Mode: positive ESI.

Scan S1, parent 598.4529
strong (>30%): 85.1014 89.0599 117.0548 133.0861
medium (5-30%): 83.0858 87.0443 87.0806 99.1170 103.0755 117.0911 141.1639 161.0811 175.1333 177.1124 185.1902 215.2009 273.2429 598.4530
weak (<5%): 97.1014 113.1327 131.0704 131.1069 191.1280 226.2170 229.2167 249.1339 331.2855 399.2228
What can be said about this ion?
[M+NH4]+ of C30H60O10; a weak lead is CCCCCCCCCCCCCOCCOCCOCCOCCOCCOCCOCCOCC(=O)OC or something close to it. Estimated probability 0.59. It comes off at 11.2 min.
Structure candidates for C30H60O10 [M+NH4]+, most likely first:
  CCCCCCCCCCCCCOCCOCCOCCOCCOCCOCCOCCOCC(=O)OC 0.59
  something else 0.41
Peak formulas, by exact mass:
  598.4530: C30H64NO10+ precursor
  399.2228: C17H35O10+
  273.2429: C16H33O3+
  229.2167: C14H29O2+
  215.2009: C13H27O2+
  185.1902: C12H25O+
  177.1124: C8H17O4+
  175.1333: C9H19O3+
  161.0811: C7H13O4+
  141.1639: C10H21+
  117.0911: C6H13O2+
  117.0548: C5H9O3+
  103.0755: C5H11O2+
  99.1170: C7H15+
  89.0599: C4H9O2+
  87.0806: C5H11O+
  87.0443: C4H7O2+
  85.1014: C6H13+
  83.0858: C6H11+

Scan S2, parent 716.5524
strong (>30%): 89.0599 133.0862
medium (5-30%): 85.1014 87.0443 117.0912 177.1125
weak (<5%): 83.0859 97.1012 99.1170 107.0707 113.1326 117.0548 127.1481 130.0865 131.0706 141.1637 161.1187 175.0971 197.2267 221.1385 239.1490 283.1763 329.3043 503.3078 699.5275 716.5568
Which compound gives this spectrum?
C36H78NO12+; most likely C36H74O12 as [M+NH4]+. No structure assigned. Likely class: Organooxygen compounds. Estimated probability 0.75. It comes off at 11.2 min.
Structure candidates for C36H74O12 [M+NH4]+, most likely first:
  CCCCCCCCCCCCCCOCCOCCOCCOCCOCCOCCOCCOCCOCCOCCOCCO 0.46
  something else 0.54
Peak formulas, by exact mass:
  716.5568: C36H78NO12+ precursor
  197.2267: C14H29+
  177.1125: C8H17O4+
  131.0706: C6H11O3+
  117.0912: C6H13O2+
  89.0599: C4H9O2+
  87.0443: C4H7O2+
  85.1014: C6H13+

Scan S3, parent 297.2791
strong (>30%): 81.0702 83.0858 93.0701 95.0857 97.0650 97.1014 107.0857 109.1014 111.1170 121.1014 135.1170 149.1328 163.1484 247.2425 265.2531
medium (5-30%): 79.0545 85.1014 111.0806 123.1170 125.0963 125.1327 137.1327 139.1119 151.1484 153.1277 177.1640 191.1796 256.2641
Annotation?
C19H37O2+; most likely C19H36O2 as [M+H]+. No structure assigned. Likely class: Fatty Acyls. Estimated probability 0.84. It comes off at 11.2 min.
Peak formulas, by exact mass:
  265.2531: C18H33O+
  247.2425: C18H31+
  163.1484: C12H19+
  153.1277: C10H17O+
  151.1484: C11H19+
  149.1328: C11H17+
  139.1119: C9H15O+
  137.1327: C10H17+
  135.1170: C10H15+
  125.1327: C9H17+
  125.0963: C8H13O+
  123.1170: C9H15+
  121.1014: C9H13+
  111.1170: C8H15+
  111.0806: C7H11O+
  109.1014: C8H13+
  107.0857: C8H11+
  97.1014: C7H13+
  97.0650: C6H9O+
  95.0857: C7H11+
  93.0701: C7H9+
  85.1014: C6H13+
  83.0858: C6H11+
  81.0702: C6H9+
  79.0545: C6H7+

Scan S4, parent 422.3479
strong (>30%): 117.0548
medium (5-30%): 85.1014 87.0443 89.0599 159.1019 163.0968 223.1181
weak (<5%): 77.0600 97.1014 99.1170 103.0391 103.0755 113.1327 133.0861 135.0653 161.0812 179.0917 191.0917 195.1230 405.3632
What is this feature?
[M+NH4]+ of C22H44O6; a weak lead is methyl 2-[2-[2-(2-tridecoxyethoxy)ethoxy]ethoxy]acetate, CCCCCCCCCCCCCOCCOCCOCCOCC(=O)OC or something close to it. Estimated probability 0.62. It comes off at 11.3 min.
Structure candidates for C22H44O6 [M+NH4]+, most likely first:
  methyl 2-[2-[2-(2-tridecoxyethoxy)ethoxy]ethoxy]acetate, CCCCCCCCCCCCCOCCOCCOCCOCC(=O)OC 0.62
  something else 0.38
Peak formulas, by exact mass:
  223.1181: C9H19O6+
  163.0968: C7H15O4+
  159.1019: C8H15O3+
  117.0548: C5H9O3+
  87.0443: C4H7O2+
  85.1014: C6H13+

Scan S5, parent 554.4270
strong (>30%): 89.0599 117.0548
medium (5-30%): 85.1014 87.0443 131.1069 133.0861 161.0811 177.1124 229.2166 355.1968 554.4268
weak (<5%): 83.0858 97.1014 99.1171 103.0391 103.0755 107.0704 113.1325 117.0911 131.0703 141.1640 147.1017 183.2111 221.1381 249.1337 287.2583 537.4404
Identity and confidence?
[M+NH4]+ of C28H56O9; a weak lead is CCCCCCCCCCCCCOCCOCCOCCOCCOCCOCCOCC(=O)OC or something close to it. Estimated probability 0.64. It comes off at 11.3 min.
Structure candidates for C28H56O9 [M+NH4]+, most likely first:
  CCCCCCCCCCCCCOCCOCCOCCOCCOCCOCCOCC(=O)OC 0.64
  something else 0.36
Peak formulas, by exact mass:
  554.4268: C28H60NO9+ precursor
  355.1968: C15H31O9+
  229.2166: C14H29O2+
  177.1124: C8H17O4+
  161.0811: C7H13O4+
  131.1069: C7H15O2+
  117.0911: C6H13O2+
  117.0548: C5H9O3+
  89.0599: C4H9O2+
  87.0443: C4H7O2+
  85.1014: C6H13+

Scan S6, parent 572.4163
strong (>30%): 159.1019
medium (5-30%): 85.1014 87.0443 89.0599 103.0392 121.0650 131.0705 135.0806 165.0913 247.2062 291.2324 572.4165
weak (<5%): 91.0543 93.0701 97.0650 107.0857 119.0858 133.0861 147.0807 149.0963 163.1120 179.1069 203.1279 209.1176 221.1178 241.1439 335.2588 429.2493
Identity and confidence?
[M+NH4]+ of C31H54O8; a weak lead is CCCCCCCCCc1ccc(OCCOCCOCCOCCOCCOCC(=O)OC(C)(C)C)cc1 or something close to it. Estimated probability 0.50. It comes off at 11.3 min.
Peak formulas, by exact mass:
  572.4165: C31H58NO8+ precursor
  291.2324: C19H31O2+
  247.2062: C17H27O+
  241.1439: C13H21O4+
  209.1176: C12H17O3+
  165.0913: C10H13O2+
  159.1019: C8H15O3+
  149.0963: C10H13O+
  147.0807: C10H11O+
  135.0806: C9H11O+
  131.0705: C6H11O3+
  121.0650: C8H9O+
  103.0392: C4H7O3+
  87.0443: C4H7O2+
  85.1014: C6H13+

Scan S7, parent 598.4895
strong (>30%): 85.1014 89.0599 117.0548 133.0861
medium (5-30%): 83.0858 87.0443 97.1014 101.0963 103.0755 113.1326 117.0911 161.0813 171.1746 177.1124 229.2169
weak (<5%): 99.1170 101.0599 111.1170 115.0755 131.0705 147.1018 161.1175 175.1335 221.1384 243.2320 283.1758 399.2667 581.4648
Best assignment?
[M+NH4]+ of C31H64O9; a weak lead is CCCCCCCCCCCCCCCOCCOCCOCCOCCOCCOCCOCCOCCO or something close to it. Estimated probability 0.51. It comes off at 11.3 min.
Peak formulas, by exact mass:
  229.2169: C14H29O2+
  171.1746: C11H23O+
  161.0813: C7H13O4+
  117.0911: C6H13O2+
  117.0548: C5H9O3+
  115.0755: C6H11O2+
  113.1326: C8H17+
  103.0755: C5H11O2+
  101.0963: C6H13O+
  97.1014: C7H13+
  87.0443: C4H7O2+
  85.1014: C6H13+
  83.0858: C6H11+

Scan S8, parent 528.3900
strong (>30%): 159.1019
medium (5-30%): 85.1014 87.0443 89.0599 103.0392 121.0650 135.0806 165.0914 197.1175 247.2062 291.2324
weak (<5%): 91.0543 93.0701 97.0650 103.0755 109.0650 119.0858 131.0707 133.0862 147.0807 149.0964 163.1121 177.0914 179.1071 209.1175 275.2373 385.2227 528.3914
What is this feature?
C29H54NO7+; most likely C29H50O7 as [M+NH4]+. No structure assigned. Estimated probability 0.86. It comes off at 11.3 min.
Peak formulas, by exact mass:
  528.3914: C29H54NO7+ precursor
  291.2324: C19H31O2+
  247.2062: C17H27O+
  197.1175: C11H17O3+
  165.0914: C10H13O2+
  159.1019: C8H15O3+
  149.0964: C10H13O+
  147.0807: C10H11O+
  135.0806: C9H11O+
  121.0650: C8H9O+
  103.0392: C4H7O3+
  87.0443: C4H7O2+
  85.1014: C6H13+

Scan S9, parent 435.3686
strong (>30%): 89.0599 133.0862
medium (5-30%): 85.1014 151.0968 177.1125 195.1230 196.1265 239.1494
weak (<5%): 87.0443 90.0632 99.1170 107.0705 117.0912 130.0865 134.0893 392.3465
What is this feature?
[M+H]+ of C24H50O6; a weak lead is CCCCCCCCCCCCCCOCCOCCOCCOCCOCCO or something close to it. Estimated probability 0.57. It comes off at 11.3 min.
Structure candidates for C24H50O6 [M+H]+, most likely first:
  CCCCCCCCCCCCCCOCCOCCOCCOCCOCCO 0.57
  something else 0.43
Peak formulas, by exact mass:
  239.1494: C10H23O6+
  195.1230: C8H19O5+
  151.0968: C6H15O4+
  107.0705: C4H11O3+
  85.1014: C6H13+

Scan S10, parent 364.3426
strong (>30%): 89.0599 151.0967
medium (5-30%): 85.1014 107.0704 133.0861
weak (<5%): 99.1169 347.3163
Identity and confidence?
[M+NH4]+ of C20H42O4; a weak lead is 2-[2-(2-tetradecoxyethoxy)ethoxy]ethanol, CCCCCCCCCCCCCCOCCOCCOCCO or something close to it. Estimated probability 0.53. It comes off at 11.3 min.
Structure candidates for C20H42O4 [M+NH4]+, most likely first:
  2-[2-(2-tetradecoxyethoxy)ethoxy]ethanol, CCCCCCCCCCCCCCOCCOCCOCCO 0.45
  something else 0.55
Peak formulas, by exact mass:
  151.0967: C6H15O4+
  107.0704: C4H11O3+
  85.1014: C6H13+

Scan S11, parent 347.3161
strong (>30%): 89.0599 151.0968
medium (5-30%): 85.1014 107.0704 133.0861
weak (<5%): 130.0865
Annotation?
[M+H]+ of C20H42O4; probably 2-[2-(2-tetradecoxyethoxy)ethoxy]ethanol, CCCCCCCCCCCCCCOCCOCCOCCO or a near isomer. Likely class: Organooxygen compounds. Estimated probability 0.72. It comes off at 11.3 min.
Structure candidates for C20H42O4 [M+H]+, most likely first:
  2-[2-(2-tetradecoxyethoxy)ethoxy]ethanol, CCCCCCCCCCCCCCOCCOCCOCCO 0.72
  something else 0.28
Peak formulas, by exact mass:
  151.0968: C6H15O4+
  107.0704: C4H11O3+
  85.1014: C6H13+

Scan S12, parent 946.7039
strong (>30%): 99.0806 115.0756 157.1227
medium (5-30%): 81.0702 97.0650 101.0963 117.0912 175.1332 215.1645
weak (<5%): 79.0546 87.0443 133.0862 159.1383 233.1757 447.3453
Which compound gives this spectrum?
Best ion formula, uncertain: C48H100NO16+. Estimated probability 0.57. It comes off at 11.3 min.
Structure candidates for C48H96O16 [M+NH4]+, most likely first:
  C=CCOCC(C)OCC(C)OCC(C)OCC(C)OCC(C)OCC(C)OCC(C)OCC(C)OCC(C)OCC(C)OCC(C)OCC(C)OCC(C)OCC(C)OCC(C)O (in silico) 0.10
  C=CCOC(C)COC(C)COC(C)COC(C)COC(C)COC(C)COC(C)COC(C)COC(C)COC(C)COC(C)COC(C)COC(C)COC(C)COC(C)CO (in silico) 0.04
  something else 0.86
Peak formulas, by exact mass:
  215.1645: C12H23O3+
  175.1332: C9H19O3+
  157.1227: C9H17O2+
  117.0912: C6H13O2+
  115.0756: C6H11O2+
  101.0963: C6H13O+
  99.0806: C6H11O+
  97.0650: C6H9O+
  81.0702: C6H9+

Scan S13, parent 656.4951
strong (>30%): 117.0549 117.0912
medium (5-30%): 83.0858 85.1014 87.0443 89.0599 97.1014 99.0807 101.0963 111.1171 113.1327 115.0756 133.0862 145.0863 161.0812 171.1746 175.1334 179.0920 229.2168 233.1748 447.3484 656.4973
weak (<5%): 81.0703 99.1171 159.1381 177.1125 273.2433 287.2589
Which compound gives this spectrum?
C33H70NO11+; most likely C33H66O11 as [M+NH4]+. No structure assigned. A better scan would help confirm this. Estimated probability 0.88. It comes off at 11.3 min.
Peak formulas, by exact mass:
  656.4973: C33H70NO11+ precursor
  287.2589: C17H35O3+
  273.2433: C16H33O3+
  233.1748: C12H25O4+
  229.2168: C14H29O2+
  179.0920: C7H15O5+
  175.1334: C9H19O3+
  171.1746: C11H23O+
  161.0812: C7H13O4+
  145.0863: C7H13O3+
  117.0912: C6H13O2+
  117.0549: C5H9O3+
  115.0756: C6H11O2+
  113.1327: C8H17+
  111.1171: C8H15+
  101.0963: C6H13O+
  99.1171: C7H15+
  99.0807: C6H11O+
  97.1014: C7H13+
  89.0599: C4H9O2+
  87.0443: C4H7O2+
  85.1014: C6H13+
  83.0858: C6H11+
  81.0703: C6H9+

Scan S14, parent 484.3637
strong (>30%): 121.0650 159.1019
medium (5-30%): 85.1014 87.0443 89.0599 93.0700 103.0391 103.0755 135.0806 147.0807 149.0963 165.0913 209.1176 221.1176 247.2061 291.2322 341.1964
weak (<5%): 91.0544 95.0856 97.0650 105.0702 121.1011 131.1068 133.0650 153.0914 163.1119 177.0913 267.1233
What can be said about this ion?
C27H50NO6+; most likely C27H46O6 as [M+NH4]+. No structure assigned. Estimated probability 0.86. It comes off at 11.3 min.
Peak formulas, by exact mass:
  341.1964: C18H29O6+
  291.2322: C19H31O2+
  247.2061: C17H27O+
  221.1176: C13H17O3+
  209.1176: C12H17O3+
  177.0913: C11H13O2+
  165.0913: C10H13O2+
  159.1019: C8H15O3+
  149.0963: C10H13O+
  147.0807: C10H11O+
  135.0806: C9H11O+
  133.0650: C9H9O+
  121.0650: C8H9O+
  103.0755: C5H11O2+
  103.0391: C4H7O3+
  97.0650: C6H9O+
  93.0700: C7H9+
  87.0443: C4H7O2+
  85.1014: C6H13+

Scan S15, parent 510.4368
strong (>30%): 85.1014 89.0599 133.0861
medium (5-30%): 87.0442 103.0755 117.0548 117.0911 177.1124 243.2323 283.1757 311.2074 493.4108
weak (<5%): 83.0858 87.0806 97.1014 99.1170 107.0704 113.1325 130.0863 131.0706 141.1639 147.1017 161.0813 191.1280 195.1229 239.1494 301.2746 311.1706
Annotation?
[M+NH4]+ of C27H56O7; a weak lead is CCCCCCCCCCCCCCCOCCOCCOCCOCCOCCOCCO or something close to it. Likely class: Organooxygen compounds. Estimated probability 0.51. It comes off at 11.3 min.
Structure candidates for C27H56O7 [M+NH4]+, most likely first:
  CCCCCCCCCCCCOCC(C)OCC(C)OCC(C)OCCOCCOCCO 0.18
  CCCCCCCCCCCCCCCOCCOCCOCCOCCOCCOCCO 0.05
  something else 0.77
Peak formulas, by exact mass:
  493.4108: C27H57O7+
  311.2074: C14H31O7+
  283.1757: C12H27O7+
  243.2323: C15H31O2+
  147.1017: C7H15O3+
  117.0911: C6H13O2+
  117.0548: C5H9O3+
  103.0755: C5H11O2+
  99.1170: C7H15+
  87.0442: C4H7O2+
  85.1014: C6H13+
  83.0858: C6H11+

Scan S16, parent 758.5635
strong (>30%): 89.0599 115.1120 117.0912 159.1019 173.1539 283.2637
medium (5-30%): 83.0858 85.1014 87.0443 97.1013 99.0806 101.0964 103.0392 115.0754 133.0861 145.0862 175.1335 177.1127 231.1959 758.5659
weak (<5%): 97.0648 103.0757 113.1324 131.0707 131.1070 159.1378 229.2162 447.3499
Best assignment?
C38H80NO13+; most likely C38H76O13 as [M+NH4]+. No structure assigned. A better scan would help confirm this. Estimated probability 0.88. It comes off at 11.3 min.
Structure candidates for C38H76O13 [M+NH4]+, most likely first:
  CCCCCCCCCCCCCCCC(=O)OCCOCCOCCOCCOCCOCCOCCOCCOCCOCCOCCO 0.30
  something else 0.70
Peak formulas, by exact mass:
  758.5659: C38H80NO13+ precursor
  283.2637: C18H35O2+
  231.1959: C13H27O3+
  229.2162: C14H29O2+
  177.1127: C8H17O4+
  175.1335: C9H19O3+
  173.1539: C10H21O2+
  159.1019: C8H15O3+
  145.0862: C7H13O3+
  131.1070: C7H15O2+
  117.0912: C6H13O2+
  115.1120: C7H15O+
  115.0754: C6H11O2+
  103.0392: C4H7O3+
  101.0964: C6H13O+
  99.0806: C6H11O+
  97.1013: C7H13+
  89.0599: C4H9O2+
  87.0443: C4H7O2+
  85.1014: C6H13+
  83.0858: C6H11+

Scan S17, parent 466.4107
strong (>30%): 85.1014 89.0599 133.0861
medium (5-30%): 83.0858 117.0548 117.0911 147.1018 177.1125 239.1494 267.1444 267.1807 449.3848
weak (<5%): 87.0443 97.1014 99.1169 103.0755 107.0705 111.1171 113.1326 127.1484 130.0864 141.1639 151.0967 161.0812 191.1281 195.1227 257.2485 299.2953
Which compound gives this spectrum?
[M+NH4]+ of C25H52O6; a weak lead is CCCCCCCCCCCCCCCOCCOCCOCCOCCOCCO or something close to it. Estimated probability 0.52. It comes off at 11.4 min.
Structure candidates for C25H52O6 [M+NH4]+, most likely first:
  CCCCCCCCCCCCCCCOCCOCCOCCOCCOCCO 0.27
  something else 0.73
Peak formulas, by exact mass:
  449.3848: C25H53O6+
  267.1807: C12H27O6+
  239.1494: C10H23O6+
  151.0967: C6H15O4+
  147.1018: C7H15O3+
  117.0911: C6H13O2+
  117.0548: C5H9O3+
  103.0755: C5H11O2+
  99.1169: C7H15+
  87.0443: C4H7O2+
  85.1014: C6H13+
  83.0858: C6H11+

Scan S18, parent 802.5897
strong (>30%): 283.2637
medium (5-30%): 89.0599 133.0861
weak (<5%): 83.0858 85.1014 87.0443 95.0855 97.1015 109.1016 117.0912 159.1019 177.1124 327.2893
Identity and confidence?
[M+NH4]+ of C40H80O14; probably CCCCCCCCCCCCCCCC(=O)OCCOCCOCCOCCOCCOCCOCCOCCOCCOCCOCCOCCO or a near isomer. Estimated probability 0.71. It comes off at 11.4 min.
Structure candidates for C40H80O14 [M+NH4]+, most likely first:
  CCCCCCCCCCCCCCCC(=O)OCCOCCOCCOCCOCCOCCOCCOCCOCCOCCOCCOCCO 0.71
  something else 0.29
Peak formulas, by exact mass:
  283.2637: C18H35O2+
  89.0599: C4H9O2+

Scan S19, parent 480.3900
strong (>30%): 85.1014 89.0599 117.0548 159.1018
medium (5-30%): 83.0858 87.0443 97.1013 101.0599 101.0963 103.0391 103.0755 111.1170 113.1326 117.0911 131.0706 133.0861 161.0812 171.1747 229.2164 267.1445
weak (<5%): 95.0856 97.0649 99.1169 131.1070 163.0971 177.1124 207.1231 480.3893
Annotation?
Best ion formula, uncertain: C25H54NO7+. Estimated probability 0.56. It comes off at 11.4 min.
Peak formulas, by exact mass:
  480.3893: C25H54NO7+ precursor
  267.1445: C11H23O7+
  229.2164: C14H29O2+
  171.1747: C11H23O+
  161.0812: C7H13O4+
  159.1018: C8H15O3+
  131.1070: C7H15O2+
  131.0706: C6H11O3+
  117.0911: C6H13O2+
  117.0548: C5H9O3+
  113.1326: C8H17+
  111.1170: C8H15+
  103.0755: C5H11O2+
  103.0391: C4H7O3+
  101.0963: C6H13O+
  101.0599: C5H9O2+
  99.1169: C7H15+
  97.1013: C7H13+
  97.0649: C6H9O+
  87.0443: C4H7O2+
  85.1014: C6H13+
  83.0858: C6H11+

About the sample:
Source given for the study: environmental samples
Acquired on: Q Exactive
This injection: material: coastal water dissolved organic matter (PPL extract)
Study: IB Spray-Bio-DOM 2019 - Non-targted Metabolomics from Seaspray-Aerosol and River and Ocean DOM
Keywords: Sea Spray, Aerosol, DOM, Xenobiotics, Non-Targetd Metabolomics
